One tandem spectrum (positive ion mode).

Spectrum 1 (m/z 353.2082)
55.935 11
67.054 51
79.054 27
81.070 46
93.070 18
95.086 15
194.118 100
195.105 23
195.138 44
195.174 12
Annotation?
Small ions: 95.086 C7H11+, 93.070 C7H9+, 81.070 C6H9+, 79.054 C6H7+, 67.054 C5H7+.
